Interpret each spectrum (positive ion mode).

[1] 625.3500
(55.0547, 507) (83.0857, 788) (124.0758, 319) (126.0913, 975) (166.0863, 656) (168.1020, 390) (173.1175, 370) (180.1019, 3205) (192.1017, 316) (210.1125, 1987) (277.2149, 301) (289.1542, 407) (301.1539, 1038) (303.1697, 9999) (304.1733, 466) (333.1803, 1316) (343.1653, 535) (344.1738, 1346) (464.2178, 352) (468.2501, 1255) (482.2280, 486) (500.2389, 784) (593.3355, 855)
By mass alone: 83.0857 C6H11+, 55.0547 C4H7+. Observed at 3.8 min.

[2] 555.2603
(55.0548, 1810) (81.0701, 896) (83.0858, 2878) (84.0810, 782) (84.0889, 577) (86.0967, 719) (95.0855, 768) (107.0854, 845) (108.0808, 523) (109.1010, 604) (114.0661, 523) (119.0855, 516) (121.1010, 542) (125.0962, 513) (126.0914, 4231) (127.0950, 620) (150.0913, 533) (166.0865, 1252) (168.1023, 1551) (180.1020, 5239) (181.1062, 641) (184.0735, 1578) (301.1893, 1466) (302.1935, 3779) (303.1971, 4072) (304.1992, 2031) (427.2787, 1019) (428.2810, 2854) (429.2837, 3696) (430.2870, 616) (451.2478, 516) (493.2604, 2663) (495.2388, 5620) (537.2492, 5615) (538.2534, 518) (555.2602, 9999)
Mass differences fit H2O to 537.2492, C2H4O2 to 495.2388. By mass alone: 119.0855 C9H11+, 109.1010 C8H13+, 108.0808 C7H10N+, 107.0854 C8H11+, 95.0855 C7H11+, 86.0967 C5H12N+, 84.0810 C5H10N+, 83.0858 C6H11+, 81.0701 C6H9+, 55.0548 C4H7+. Observed at 3.7 min.

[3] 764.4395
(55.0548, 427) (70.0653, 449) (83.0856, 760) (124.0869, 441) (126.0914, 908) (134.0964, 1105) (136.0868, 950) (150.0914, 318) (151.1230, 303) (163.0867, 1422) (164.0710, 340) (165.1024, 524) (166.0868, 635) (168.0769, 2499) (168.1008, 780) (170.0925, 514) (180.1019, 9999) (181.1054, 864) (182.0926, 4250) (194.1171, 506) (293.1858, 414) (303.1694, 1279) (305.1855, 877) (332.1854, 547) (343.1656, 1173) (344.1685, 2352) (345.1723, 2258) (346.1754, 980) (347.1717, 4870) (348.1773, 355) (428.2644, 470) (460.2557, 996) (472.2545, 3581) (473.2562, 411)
By mass alone: 134.0964 C9H12N+, 83.0856 C6H11+. Observed at 3.8 min.

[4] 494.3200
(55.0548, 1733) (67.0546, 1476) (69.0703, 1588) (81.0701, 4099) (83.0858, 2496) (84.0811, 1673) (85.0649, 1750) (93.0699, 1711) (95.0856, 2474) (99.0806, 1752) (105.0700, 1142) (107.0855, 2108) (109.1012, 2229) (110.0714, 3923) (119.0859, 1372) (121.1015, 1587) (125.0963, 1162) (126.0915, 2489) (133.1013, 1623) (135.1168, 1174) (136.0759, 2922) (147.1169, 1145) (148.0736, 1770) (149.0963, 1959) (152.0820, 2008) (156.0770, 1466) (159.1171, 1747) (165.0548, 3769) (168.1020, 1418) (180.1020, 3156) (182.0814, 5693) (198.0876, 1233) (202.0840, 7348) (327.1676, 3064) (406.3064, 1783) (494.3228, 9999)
By mass alone: 159.1171 C12H15+, 147.1169 C11H15+, 133.1013 C10H13+, 119.0859 C9H11+, 109.1012 C8H13+, 107.0855 C8H11+, 105.0700 C8H9+, 95.0856 C7H11+, 93.0699 C7H9+, 84.0811 C5H10N+, 83.0858 C6H11+, 81.0701 C6H9+, 69.0703 C5H9+, 67.0546 C5H7+, 55.0548 C4H7+. Possible markers: 84.0811 (lysine or pipecolate immonium). Observed at 3.9 min.

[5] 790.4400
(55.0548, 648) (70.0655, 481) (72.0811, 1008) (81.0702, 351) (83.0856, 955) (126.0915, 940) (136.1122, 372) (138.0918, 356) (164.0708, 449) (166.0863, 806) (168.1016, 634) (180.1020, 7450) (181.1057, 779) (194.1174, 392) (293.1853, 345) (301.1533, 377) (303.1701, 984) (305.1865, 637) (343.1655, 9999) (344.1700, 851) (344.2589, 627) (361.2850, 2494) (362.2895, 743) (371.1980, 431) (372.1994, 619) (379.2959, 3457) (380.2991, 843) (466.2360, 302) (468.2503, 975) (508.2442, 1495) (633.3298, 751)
By mass alone: 83.0856 C6H11+, 72.0811 C4H10N+, 55.0548 C4H7+. Observed at 4.0 min.

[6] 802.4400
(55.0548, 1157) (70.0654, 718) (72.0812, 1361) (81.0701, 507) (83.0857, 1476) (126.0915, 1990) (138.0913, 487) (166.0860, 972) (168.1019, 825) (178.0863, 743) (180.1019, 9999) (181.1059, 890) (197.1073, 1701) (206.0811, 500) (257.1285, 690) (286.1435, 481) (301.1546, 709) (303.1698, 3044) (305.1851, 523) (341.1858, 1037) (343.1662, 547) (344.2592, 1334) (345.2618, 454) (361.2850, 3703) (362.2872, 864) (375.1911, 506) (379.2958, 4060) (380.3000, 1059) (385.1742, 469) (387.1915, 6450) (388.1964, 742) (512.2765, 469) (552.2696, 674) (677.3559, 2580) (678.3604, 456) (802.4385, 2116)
By mass alone: 83.0857 C6H11+, 81.0701 C6H9+, 72.0812 C4H10N+, 70.0654 C4H8N+, 55.0548 C4H7+. Observed at 4.0 min.

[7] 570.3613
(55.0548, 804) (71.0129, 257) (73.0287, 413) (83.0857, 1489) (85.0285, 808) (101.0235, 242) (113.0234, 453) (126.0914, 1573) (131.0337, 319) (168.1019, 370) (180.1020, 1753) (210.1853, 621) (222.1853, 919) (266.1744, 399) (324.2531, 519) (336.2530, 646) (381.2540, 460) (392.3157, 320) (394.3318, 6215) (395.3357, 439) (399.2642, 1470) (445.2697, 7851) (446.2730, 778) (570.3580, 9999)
Mass differences fit C6H8O6 to 394.3318. By mass alone: 113.0234 C5H5O3+, 85.0285 C4H5O2+, 83.0857 C6H11+, 73.0287 C3H5O2+, 55.0548 C4H7+. Tentative formulas, best first: C30H52NO9+, score 0.31. Observed at 3.8 min.

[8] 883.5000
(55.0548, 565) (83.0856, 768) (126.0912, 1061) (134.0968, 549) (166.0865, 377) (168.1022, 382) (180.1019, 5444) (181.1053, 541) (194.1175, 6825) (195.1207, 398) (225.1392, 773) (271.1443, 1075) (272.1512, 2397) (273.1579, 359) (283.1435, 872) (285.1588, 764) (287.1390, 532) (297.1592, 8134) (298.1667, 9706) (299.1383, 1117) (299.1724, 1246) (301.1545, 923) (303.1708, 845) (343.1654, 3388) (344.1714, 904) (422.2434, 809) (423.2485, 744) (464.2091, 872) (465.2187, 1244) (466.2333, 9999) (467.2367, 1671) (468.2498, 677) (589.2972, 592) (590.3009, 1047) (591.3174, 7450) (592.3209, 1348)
By mass alone: 134.0968 C9H12N+, 83.0856 C6H11+, 55.0548 C4H7+. Observed at 3.7 min.

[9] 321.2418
(55.0548, 1362)(C4H7+) (67.0546, 1288)(C5H7+) (69.0703, 1155)(C5H9+) (71.0859, 2256)(C5H11+) (81.0701, 2171)(C6H9+) (83.0857, 1440)(C6H11+) (91.0542, 914)(C7H7+) (93.0699, 1634)(C7H9+) (95.0855, 2546)(C7H11+) (97.1013, 1188)(C7H13+) (99.0805, 1484)(C6H11O+) (105.0699, 1226)(C8H9+) (107.0856, 1700)(C8H11+) (108.0808, 1278) (109.0648, 2003)(C7H9O+) (109.1012, 1319)(C8H13+) (119.0856, 1229)(C9H11+) (121.1012, 1120) (123.0806, 995)(C8H11O+) (125.0962, 1079)(C8H13O+) (126.0913, 1312) (133.1011, 1207)(C10H13+) (145.1011, 1131)(C11H13+) (150.0912, 1114) (165.1275, 5976)(C11H17O+) (168.1021, 1744) (177.1271, 947)(C12H17O+) (179.1431, 1335)(C12H19O+) (180.1018, 2531) (196.0969, 2333) (226.2166, 2060) (237.1484, 1883)(C14H21O3+ (loss of C6H12)) (261.2204, 861)(C18H29O+ (loss of C2H4O2)) (303.1672, 1136) (303.2301, 2130)(C20H31O2+ (loss of H2O)) (321.2418, 9999)(precursor)
Likely formula C20H32O3 ([M+H]+, ion C20H33O3+). (p = 0.76). Observed at 3.9 min.

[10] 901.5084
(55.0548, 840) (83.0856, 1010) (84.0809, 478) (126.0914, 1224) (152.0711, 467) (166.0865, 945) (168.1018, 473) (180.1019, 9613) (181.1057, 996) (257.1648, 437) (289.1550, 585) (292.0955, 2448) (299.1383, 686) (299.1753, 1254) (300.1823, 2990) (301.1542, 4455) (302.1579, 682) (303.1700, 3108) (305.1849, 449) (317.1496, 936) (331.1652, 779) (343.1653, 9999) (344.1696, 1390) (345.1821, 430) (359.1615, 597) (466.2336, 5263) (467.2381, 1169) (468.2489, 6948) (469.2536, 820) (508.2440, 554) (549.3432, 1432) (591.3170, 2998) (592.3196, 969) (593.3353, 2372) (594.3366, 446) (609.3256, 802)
By mass alone: 83.0856 C6H11+, 55.0548 C4H7+. Observed at 3.7 min.

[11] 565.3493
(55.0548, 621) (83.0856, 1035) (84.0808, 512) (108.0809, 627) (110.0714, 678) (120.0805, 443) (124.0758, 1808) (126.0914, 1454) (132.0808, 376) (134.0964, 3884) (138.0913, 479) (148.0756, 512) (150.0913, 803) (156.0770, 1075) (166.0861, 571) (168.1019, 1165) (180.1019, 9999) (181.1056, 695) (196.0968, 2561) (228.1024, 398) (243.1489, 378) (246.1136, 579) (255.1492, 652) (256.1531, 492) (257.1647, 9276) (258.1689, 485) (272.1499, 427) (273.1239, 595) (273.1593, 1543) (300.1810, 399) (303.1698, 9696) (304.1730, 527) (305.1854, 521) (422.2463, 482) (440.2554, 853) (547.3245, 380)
By mass alone: 134.0964 C9H12N+, 108.0809 C7H10N+, 84.0808 C5H10N+, 83.0856 C6H11+, 55.0548 C4H7+. Observed at 3.9 min.

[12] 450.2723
(55.0548, 1296)(C4H7+) (67.0546, 908)(C5H7+) (69.0702, 593)(C5H9+) (79.0545, 512)(C6H7+) (81.0701, 1177)(C6H9+) (83.0857, 2348)(C6H11+) (93.0700, 873)(C7H9+) (95.0857, 913)(C7H11+) (97.1013, 3266)(C7H13+) (107.0855, 1423)(C8H11+) (109.1013, 796)(C8H13+) (119.0856, 547)(C9H11+) (121.1013, 660) (125.0962, 5341)(C8H13O+) (126.0914, 1872) (133.1011, 716)(C10H13+) (135.0804, 586)(C9H11O+) (140.0342, 483) (145.1013, 461)(C11H13+) (146.0578, 512) (147.1167, 491)(C11H15+) (151.1118, 653)(C10H15O+) (153.0911, 632)(C9H13O2+) (159.1169, 439)(C12H15+) (168.1021, 873)(C9H14NO2+) (171.1017, 1391)(C9H15O3+) (180.1018, 1196)(C10H14NO2+) (189.1122, 6230)(C9H17O4+) (191.0555, 434)(C7H11O6+) (227.1279, 8188)(C12H19O4+) (245.1382, 9999)(C12H21O5+) (293.2109, 464)(C18H29O3+) (325.1540, 612) (397.2223, 1282)(C21H33O7+ (loss of 2 H2O + NH3)) (415.2329, 3169)(C21H35O8+ (loss of H2O + NH3)) (447.3467, 441)
Tentative composition C21H40NO9+. Observed at 4.0 min.

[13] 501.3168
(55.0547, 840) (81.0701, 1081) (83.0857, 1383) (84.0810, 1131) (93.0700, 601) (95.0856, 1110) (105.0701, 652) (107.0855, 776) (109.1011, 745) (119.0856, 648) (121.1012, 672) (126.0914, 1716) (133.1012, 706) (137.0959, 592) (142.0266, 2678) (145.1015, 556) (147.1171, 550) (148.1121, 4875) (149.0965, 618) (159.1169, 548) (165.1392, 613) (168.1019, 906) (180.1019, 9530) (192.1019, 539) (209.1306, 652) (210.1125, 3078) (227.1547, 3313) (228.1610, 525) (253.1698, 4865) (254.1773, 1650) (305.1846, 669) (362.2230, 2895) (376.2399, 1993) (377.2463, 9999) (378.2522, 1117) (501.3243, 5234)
By mass alone: 165.1392 C10H17N2+, 159.1169 C12H15+, 148.1121 C10H14N+, 147.1171 C11H15+, 145.1015 C11H13+, 133.1012 C10H13+, 119.0856 C9H11+, 109.1011 C8H13+, 107.0855 C8H11+, 105.0701 C8H9+, 95.0856 C7H11+, 93.0700 C7H9+, 84.0810 C5H10N+, 83.0857 C6H11+, 81.0701 C6H9+, 55.0547 C4H7+. Observed at 4.0 min.

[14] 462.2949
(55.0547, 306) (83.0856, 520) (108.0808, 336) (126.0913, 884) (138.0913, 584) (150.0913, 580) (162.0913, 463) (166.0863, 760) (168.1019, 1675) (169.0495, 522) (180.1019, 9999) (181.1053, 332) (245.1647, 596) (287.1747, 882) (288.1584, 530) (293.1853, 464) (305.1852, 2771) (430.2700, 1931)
Mass differences fit CH4O to 430.2700. By mass alone: 83.0856 C6H11+. Tentative formulas, best first: C25H40N3O5+, score 0.14; C23H45NO6P+, score 0.14. Observed at 3.7 min.

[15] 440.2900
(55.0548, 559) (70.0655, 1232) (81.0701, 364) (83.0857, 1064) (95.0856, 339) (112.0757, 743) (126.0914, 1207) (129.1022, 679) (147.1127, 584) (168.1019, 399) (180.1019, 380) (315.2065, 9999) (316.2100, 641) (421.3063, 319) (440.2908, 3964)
By mass alone: 83.0857 C6H11+, 70.0655 C4H8N+, 55.0548 C4H7+. Tentative formulas, best first: C26H38N3O3+, score 0.15. Observed at 3.9 min.

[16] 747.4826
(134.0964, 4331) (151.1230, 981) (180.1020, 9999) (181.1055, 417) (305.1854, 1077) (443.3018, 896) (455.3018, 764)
By mass alone: 151.1230 C9H15N2+, 134.0964 C9H12N+. Observed at 4.0 min.

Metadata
Organism or sample type: Homo sapiens
MS platform: Q Exactive
Sample: method: C18 positive ESI, Q Exactive; clinical group: healthy; material: feces; extract: ethanol-water (9:1)
Project: Amerindians UrbanizationGradient
